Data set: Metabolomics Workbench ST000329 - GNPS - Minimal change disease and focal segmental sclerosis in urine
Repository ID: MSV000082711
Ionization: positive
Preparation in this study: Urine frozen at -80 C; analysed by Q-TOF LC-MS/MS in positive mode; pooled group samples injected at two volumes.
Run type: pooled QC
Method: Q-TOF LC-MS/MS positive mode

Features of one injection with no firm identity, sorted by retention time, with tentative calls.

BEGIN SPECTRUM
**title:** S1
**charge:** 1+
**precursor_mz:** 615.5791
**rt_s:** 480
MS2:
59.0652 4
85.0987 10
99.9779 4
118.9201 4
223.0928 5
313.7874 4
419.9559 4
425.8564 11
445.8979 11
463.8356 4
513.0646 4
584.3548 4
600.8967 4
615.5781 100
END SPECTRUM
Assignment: Ion formula probably C38H76N2NaO2+. Another ion of the same compound would help confirm this.

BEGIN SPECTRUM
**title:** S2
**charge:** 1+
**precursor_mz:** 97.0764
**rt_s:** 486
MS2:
42.0344 69 C2H4N+ (loss of C3H5N)
43.0587 20
56.0483 100 C3H6N+ (loss of C2H3N)
86.9088 13
END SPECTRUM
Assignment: Ion formula probably C5H9N2+.

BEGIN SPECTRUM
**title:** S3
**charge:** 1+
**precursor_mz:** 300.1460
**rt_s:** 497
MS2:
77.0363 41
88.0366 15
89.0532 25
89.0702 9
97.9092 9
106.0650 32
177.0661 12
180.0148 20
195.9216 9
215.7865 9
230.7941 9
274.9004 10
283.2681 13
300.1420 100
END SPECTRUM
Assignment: Unknown.

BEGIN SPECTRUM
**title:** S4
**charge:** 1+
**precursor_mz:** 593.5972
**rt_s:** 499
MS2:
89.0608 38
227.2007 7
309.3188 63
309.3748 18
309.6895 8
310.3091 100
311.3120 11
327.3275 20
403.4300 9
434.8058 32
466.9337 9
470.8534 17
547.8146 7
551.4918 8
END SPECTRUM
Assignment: Ion C38H77N2O2+, likely [M+H]+ of C38H76N2O2; structure open.

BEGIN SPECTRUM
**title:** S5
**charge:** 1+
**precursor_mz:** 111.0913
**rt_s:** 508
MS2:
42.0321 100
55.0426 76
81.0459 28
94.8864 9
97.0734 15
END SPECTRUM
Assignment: Ion formula C6H11N2+; adduct and structure open. Much of the strong signal is not assigned to this ion.

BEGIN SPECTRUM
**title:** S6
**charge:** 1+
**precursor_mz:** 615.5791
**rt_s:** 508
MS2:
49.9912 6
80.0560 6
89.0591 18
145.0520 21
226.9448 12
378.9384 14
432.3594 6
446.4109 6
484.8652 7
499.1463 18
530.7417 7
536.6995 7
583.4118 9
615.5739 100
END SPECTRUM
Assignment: Ion formula probably C38H76N2NaO2+. Another ion of the same compound would help confirm this.

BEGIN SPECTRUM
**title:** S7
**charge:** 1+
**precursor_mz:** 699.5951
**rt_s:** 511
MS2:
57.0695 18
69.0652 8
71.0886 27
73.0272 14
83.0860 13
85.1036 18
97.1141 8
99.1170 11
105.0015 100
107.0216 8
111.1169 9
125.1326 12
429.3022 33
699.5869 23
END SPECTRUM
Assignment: Ion formula probably C42H83O5S+. A better scan would help confirm this.

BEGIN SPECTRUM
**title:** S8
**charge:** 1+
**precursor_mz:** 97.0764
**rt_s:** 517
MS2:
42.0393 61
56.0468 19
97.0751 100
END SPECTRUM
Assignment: Ion formula C5H9N2+; adduct and structure open. A better scan would help confirm this.

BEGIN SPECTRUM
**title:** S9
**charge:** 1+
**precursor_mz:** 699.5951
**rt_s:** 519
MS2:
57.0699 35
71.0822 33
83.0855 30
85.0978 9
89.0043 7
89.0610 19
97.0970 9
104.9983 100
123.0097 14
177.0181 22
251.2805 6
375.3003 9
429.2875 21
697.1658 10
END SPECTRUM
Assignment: Ion formula probably C42H83O5S+. A better scan would help confirm this.

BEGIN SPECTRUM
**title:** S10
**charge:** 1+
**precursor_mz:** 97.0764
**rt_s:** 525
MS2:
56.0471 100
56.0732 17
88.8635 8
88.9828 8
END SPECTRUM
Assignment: Ion formula probably C5H9N2+. Much of the strong signal is not assigned to this ion.

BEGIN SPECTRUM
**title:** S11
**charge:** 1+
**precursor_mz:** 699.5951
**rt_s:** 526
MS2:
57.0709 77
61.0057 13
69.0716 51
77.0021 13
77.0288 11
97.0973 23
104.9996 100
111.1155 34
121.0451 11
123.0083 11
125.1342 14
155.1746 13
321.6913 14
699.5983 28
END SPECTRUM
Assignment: No confident match or formula.

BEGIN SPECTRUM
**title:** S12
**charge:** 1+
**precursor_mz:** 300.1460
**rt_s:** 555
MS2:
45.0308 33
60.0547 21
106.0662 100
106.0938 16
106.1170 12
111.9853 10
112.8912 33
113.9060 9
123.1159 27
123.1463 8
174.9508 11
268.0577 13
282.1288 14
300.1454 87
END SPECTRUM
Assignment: Unknown.

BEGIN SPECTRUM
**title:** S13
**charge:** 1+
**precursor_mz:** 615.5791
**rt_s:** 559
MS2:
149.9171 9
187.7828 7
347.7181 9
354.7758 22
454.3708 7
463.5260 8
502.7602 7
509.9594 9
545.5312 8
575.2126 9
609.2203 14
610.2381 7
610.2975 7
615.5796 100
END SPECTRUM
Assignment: Likely inorganic or metal-containing ion.

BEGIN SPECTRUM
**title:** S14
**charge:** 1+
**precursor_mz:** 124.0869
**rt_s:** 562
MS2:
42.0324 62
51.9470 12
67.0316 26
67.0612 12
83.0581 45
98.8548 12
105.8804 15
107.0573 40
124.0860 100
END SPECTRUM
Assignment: Ion formula C6H10N3+; adduct and structure open. A better scan would help confirm this.

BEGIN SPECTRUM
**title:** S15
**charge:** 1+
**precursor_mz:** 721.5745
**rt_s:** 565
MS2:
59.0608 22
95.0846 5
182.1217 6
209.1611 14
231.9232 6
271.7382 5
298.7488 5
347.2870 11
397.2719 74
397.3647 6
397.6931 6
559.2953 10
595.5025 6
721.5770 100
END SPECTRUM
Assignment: Unknown.

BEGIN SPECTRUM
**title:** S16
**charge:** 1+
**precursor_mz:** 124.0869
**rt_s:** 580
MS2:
42.0333 100 C2H4N+ (loss of C4H6N2)
54.0517 6
59.0594 47 C2H7N2+ (loss of C4H3N)
59.0783 15
83.0617 18
84.1199 6
88.9283 7
97.0525 7
END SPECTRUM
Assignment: [M+H]+ of C6H9N3; best candidate, uncertain: 3,3'-Iminobispropanenitrile, N#CCCNCCC#N. Class: Organonitrogen compounds.
Candidates for C6H9N3 [M+H]+, with the chance of each: 69% 3,3'-Iminobispropanenitrile, N#CCCNCCC#N; 3% 2,5-dimethylpyrimidin-4-amine, Cc1ncc(C)c(N)n1; 28% other

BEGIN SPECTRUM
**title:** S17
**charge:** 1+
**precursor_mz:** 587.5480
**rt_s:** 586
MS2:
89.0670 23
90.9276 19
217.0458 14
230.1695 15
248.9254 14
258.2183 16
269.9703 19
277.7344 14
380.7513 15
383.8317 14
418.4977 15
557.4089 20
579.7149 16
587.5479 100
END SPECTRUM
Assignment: Ion formula probably C36H72N2NaO2+. Another ion of the same compound would help confirm this. Much of the strong signal is not assigned to this ion.

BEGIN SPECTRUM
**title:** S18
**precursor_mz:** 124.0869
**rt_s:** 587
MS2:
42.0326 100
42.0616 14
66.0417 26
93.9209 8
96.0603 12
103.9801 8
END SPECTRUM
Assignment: Ion formula probably C6H10N3+.

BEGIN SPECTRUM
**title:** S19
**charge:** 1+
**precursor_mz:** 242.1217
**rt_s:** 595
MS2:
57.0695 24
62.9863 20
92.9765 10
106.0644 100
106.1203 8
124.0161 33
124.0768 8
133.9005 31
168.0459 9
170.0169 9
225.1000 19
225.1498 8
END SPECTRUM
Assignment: Unknown.

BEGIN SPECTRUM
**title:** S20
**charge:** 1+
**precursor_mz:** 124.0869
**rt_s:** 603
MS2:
41.9688 8
42.0329 100 C2H4N+ (loss of C4H6N2)
42.0638 13
83.0714 8
87.0268 8
96.0780 29
109.0594 8
END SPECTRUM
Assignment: Ion formula probably C6H10N3+.

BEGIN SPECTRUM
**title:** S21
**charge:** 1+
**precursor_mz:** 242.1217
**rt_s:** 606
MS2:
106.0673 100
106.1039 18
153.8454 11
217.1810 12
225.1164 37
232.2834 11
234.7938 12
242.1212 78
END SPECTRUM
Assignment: Tentative formulas, best first: C12H20NO2S+ (score 0.36, explains 47%).

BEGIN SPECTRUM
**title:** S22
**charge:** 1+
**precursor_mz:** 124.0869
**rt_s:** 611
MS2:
41.0017 16
42.0344 100 C2H4N+ (loss of C4H6N2)
52.0524 20
67.0532 34 C5H7+ (loss of CH3N3)
END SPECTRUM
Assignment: Ion C6H10N3+, likely [M+H]+ of C6H9N3; structure open.

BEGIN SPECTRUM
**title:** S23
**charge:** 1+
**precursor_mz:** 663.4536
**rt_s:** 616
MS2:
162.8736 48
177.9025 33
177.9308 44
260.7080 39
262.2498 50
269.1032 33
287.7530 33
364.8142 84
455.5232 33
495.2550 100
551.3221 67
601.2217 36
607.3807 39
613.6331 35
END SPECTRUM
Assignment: Ion formula probably C42H64O4P+. Much of the strong signal is not assigned to this ion.

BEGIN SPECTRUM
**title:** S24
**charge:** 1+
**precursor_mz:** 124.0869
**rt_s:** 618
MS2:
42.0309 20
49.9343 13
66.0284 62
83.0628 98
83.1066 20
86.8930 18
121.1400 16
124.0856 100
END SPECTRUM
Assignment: Ion formula probably C6H10N3+. Much of the strong signal is not assigned to this ion.

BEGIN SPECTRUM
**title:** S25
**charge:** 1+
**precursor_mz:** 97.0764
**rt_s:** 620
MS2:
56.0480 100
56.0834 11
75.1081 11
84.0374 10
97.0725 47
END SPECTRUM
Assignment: Ion formula probably C5H9N2+.

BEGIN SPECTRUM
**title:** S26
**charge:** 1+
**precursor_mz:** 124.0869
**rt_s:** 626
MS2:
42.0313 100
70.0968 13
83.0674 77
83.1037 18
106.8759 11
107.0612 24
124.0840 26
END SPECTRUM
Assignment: Ion C6H10N3+, likely [M+H]+ of C6H9N3; structure open. Much of the strong signal is not assigned to this ion.

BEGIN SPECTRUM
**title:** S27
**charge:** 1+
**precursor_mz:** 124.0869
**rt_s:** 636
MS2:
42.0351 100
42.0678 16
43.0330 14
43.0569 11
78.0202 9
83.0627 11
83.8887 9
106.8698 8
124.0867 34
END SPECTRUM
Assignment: Ion formula probably C6H10N3+.

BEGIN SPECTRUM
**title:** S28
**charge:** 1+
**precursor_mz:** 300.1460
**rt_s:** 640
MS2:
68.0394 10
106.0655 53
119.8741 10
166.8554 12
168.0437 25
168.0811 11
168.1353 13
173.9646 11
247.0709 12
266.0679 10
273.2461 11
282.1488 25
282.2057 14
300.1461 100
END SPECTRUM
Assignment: No confident match or formula.

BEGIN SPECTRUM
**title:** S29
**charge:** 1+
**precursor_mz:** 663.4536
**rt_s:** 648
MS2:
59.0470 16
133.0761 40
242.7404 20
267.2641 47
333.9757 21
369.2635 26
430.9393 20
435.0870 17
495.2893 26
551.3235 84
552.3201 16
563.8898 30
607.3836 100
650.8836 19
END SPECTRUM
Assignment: Ion formula probably C42H64O4P+. Much of the strong signal is not assigned to this ion.
